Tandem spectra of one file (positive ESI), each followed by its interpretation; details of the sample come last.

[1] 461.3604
**abundant, 30-100%** 149.023 [C8H5O3+]
**less abundant, 5-30%** 100.112, 167.032 [C8H7O4+], 255.117, 461.356 [C29H49O4+ (precursor)]
**low abundance, 0-5%** 90.005, 102.006, 195.791, 221.843, 269.135, 341.302 [C21H41O3+], 387.172, 408.740, 421.813
Assignment: C29H49O4+; most likely C29H48O4 as [M+H]+. No structure assigned. Confidence 0.89. RT 3802 s.
Possible structures for C29H48O4 [M+H]+ (probability): 1-O-decyl 2-O-undecyl benzene-1,2-dicarboxylate, CCCCCCCCCCCOC(=O)c1ccccc1C(=O)OCCCCCCCCCC 0.16; 2-henicosoxycarbonylbenzoic acid, CCCCCCCCCCCCCCCCCCCCCOC(=O)c1ccccc1C(=O)O 0.10; 2-O-heptan-2-yl 1-O-tetradecyl benzene-1,2-dicarboxylate, CCCCCCCCCCCCCCOC(=O)c1ccccc1C(=O)OC(C)CCCCC 0.03; none of these 0.71

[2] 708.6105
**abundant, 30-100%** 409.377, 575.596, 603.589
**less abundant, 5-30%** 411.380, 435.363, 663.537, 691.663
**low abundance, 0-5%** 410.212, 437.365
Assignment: The ion is C43H82NO6+. This scan alone may not settle the call. RT 3807 s.

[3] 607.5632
**abundant, 30-100%** 95.085 [C7H11+], 97.101 [C7H13+], 109.101 [C8H13+], 123.116 [C9H15+], 607.563 [C39H75O4+ (precursor)]
**less abundant, 5-30%** 111.116 [C8H15+], 137.132 [C10H17+], 151.147 [C11H19+], 249.256 [C18H33+], 267.267 [C18H35O+], 495.263
**low abundance, 0-5%** 125.132 [C9H17+], 165.163, 193.194
Assignment: The ion is C39H75O4+. Confidence 1.00. RT 3815 s.

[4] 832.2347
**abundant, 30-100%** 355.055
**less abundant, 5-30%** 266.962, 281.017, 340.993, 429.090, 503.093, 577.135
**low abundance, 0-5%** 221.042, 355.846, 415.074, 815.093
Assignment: Reads as siloxane background ion. This scan alone may not settle the call. Confidence 0.93. RT 3818 s.

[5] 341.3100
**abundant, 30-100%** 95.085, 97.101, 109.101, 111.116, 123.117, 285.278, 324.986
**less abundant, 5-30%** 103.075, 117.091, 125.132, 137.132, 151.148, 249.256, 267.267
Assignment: Low-mass fragments fit 137.132 C10H17+, 125.132 C9H17+, 123.117 C9H15+, 117.091 C6H13O2+, 111.116 C8H15+, 109.101 C8H13+, 103.075 C5H11O2+, 97.101 C7H13+, 95.085 C7H11+. No confident formula. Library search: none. RT 3831 s.

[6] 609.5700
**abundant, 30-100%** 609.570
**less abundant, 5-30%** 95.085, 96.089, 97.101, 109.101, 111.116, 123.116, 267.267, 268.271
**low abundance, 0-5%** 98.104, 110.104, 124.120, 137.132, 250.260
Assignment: Low-mass fragments fit 137.132 C10H17+, 123.116 C9H15+, 111.116 C8H15+, 109.101 C8H13+, 97.101 C7H13+, 95.085 C7H11+. No confident formula. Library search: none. RT 3833 s.

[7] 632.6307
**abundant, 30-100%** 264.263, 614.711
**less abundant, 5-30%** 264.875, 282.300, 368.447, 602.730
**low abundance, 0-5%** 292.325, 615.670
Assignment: Best ion formula, uncertain: C42H82NO2+. Some main peaks are unassigned, so the spectrum may be mixed. RT 3849 s.

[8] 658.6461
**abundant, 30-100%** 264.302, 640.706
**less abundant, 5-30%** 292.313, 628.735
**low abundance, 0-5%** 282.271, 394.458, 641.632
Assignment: The ion is C44H84NO2+. This scan alone may not settle the call. Some main peaks are unassigned, so the spectrum may be mixed. RT 3851 s.

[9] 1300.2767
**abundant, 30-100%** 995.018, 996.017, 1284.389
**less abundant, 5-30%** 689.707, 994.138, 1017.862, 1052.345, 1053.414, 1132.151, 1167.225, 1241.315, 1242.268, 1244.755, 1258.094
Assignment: Best ion formula, uncertain: C84H167N2O6+. Another ion of the same compound would help confirm this. Some main peaks are unassigned, so the spectrum may be mixed. RT 3867 s.

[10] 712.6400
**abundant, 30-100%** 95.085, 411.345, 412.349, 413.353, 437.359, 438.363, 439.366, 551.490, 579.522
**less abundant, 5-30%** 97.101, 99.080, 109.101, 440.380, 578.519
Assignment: Best ion formula, uncertain: C43H86NO6+. RT 3891 s.

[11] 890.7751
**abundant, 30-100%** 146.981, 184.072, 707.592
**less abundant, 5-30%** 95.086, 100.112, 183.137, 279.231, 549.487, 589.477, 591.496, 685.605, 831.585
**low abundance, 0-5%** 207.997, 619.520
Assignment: Low-mass fragments fit 100.112 C6H14N+, 95.086 C7H11+. No confident formula. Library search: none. RT 3898 s.

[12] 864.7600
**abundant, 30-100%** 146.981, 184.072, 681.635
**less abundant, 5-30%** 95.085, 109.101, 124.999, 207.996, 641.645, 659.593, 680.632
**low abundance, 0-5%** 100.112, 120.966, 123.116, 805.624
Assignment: Low-mass fragments fit 109.101 C8H13+, 95.085 C7H11+. No confident formula. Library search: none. RT 3898 s.

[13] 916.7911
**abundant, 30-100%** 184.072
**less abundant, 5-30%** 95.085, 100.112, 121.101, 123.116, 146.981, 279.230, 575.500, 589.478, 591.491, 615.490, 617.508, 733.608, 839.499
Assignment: Low-mass fragments fit 123.116 C9H15+, 121.101 C9H13+, 100.112 C6H14N+, 95.085 C7H11+. No confident formula. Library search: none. RT 3909 s.

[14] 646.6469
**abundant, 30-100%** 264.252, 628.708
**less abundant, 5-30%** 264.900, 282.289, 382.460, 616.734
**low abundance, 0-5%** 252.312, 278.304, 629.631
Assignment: The ion is C43H84NO2+. This scan alone may not settle the call. Some main peaks are unassigned, so the spectrum may be mixed. RT 3918 s.

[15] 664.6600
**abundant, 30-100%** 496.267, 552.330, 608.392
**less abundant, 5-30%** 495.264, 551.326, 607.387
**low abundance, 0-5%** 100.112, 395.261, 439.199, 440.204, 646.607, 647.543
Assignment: Best ion formula, uncertain: C43H86NO3+. Some main peaks are unassigned, so the spectrum may be mixed. RT 3919 s.

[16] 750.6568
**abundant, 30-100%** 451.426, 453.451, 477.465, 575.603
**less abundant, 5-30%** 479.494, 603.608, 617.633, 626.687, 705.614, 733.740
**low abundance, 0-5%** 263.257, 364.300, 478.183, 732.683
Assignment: The ion is C46H88NO6+. This scan alone may not settle the call. RT 3953 s.

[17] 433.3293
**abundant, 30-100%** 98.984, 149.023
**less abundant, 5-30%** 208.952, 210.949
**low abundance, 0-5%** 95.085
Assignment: Best ion formula, uncertain: C27H45O4+. Some main peaks are unassigned, so the spectrum may be mixed. RT 3953 s.

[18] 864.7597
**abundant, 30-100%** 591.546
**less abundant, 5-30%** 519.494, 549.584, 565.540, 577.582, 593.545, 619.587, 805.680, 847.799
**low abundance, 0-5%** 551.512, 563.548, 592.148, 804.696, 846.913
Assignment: Best ion formula, uncertain: C53H102NO7+. This scan alone may not settle the call. RT 3959 s.

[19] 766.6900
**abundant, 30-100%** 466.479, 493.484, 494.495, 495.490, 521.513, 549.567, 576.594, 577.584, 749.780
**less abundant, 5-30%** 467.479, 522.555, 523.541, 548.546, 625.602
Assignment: The ion is C47H92NO6+. This scan alone may not settle the call. RT 3980 s.

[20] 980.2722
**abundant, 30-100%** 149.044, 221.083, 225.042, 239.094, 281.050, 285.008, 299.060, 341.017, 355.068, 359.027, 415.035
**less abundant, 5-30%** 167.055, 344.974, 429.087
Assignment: Low-mass fragments fit 149.044 C5H9O5+. No confident formula. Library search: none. RT 3982 s.

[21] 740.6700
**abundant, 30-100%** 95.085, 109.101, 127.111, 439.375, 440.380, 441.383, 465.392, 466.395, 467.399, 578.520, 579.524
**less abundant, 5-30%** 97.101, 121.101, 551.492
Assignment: Low-mass fragments fit 127.111 C8H15O+, 121.101 C9H13+, 109.101 C8H13+, 97.101 C7H13+, 95.085 C7H11+. No confident formula. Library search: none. RT 3985 s.

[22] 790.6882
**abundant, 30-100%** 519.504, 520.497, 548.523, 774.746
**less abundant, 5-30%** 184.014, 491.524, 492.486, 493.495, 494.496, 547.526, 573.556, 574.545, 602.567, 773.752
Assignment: Best ion formula, uncertain: C49H92NO6+. RT 3991 s.

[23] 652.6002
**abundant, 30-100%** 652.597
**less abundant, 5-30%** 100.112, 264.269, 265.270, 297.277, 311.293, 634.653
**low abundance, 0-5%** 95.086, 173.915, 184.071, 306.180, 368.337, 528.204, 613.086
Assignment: Tentative formulas, best first: C44H78NO2+, score 0.52. If C44H78NO2+: fragments: 311.293 C20H39O2+, 297.277 C19H37O2+, 95.086 C7H11+. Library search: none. RT 3992 s.

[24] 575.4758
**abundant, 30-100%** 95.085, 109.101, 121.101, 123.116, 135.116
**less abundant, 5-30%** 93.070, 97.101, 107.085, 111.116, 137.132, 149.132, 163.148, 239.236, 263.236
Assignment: Low-mass fragments fit 163.148 C12H19+, 149.132 C11H17+, 137.132 C10H17+, 135.116 C10H15+, 123.116 C9H15+, 121.101 C9H13+, 111.116 C8H15+, 109.101 C8H13+, 107.085 C8H11+, 97.101 C7H13+, 95.085 C7H11+, 93.070 C7H9+. Tentative formulas, best first: C38H64NaO2+, score 0.19; C33H68O5P+, score 0.14. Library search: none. RT 3998 s.

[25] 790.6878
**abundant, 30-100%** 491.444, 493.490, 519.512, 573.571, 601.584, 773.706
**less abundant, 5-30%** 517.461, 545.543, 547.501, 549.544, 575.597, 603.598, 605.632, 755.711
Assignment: The ion is C49H92NO6+. This scan alone may not settle the call. RT 4008 s.

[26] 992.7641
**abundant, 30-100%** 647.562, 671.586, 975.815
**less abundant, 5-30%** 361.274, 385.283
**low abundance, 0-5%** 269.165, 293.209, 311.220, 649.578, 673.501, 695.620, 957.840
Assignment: The ion is C65H102NO6+. This scan alone may not settle the call. RT 4026 s.

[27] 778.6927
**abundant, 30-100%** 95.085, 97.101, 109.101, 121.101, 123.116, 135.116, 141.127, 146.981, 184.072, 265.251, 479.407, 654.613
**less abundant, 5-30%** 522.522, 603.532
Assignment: Low-mass fragments fit 141.127 C9H17O+, 135.116 C10H15+, 123.116 C9H15+, 121.101 C9H13+, 109.101 C8H13+, 97.101 C7H13+, 95.085 C7H11+. No confident formula. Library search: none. RT 4027 s.

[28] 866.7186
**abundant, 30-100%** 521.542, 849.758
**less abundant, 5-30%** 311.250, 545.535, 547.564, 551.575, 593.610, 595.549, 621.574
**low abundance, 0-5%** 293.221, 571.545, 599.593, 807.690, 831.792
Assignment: Best ion formula, uncertain: C55H96NO6+. RT 4028 s.

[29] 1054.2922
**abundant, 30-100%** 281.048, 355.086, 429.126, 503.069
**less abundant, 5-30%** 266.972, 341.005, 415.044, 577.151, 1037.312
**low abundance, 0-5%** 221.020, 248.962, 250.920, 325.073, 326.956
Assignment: Reads as siloxane background ion. This scan alone may not settle the call. Confidence 0.93. RT 4044 s.

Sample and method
Organism: Mus musculus
MS platform: LTQ Orbitrap Velos
Time: 4 days
Material: lung
Method: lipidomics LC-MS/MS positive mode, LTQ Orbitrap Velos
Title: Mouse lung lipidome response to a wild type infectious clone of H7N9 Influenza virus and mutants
Tags: omics, lipidomics, H7N9
